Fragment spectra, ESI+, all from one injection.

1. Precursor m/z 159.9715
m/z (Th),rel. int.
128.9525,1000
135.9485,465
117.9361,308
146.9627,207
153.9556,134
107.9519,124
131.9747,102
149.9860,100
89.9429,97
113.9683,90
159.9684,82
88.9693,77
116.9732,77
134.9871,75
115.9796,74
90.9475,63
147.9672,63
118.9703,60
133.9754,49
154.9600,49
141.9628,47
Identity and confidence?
Reads as inorganic or metal-containing ion. It comes off at 457 s.

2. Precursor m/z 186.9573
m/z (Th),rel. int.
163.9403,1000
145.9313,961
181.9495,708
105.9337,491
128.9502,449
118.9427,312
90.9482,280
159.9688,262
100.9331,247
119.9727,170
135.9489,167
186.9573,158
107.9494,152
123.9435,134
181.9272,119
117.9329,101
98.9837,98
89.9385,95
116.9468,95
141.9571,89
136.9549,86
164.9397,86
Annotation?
Reads as inorganic or metal-containing ion. It comes off at 457 s.

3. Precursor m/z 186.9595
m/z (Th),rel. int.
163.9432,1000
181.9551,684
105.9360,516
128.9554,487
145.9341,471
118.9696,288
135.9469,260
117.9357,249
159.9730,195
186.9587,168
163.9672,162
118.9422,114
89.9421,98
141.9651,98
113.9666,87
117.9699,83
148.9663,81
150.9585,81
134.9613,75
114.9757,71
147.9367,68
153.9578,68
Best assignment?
Reads as inorganic or metal-containing ion. It comes off at 457 s.

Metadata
Source: Homo sapiens
Instrument: maXis
Preparation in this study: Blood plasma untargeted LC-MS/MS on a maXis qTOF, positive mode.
Time: 360 min after dosing
Clinical group: before antibiotics
Method: LC-MS/MS positive mode maXis
Material: blood plasma
Treatment: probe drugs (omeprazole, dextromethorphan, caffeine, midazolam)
Study: INN - Drug Metabolism Blood
Repository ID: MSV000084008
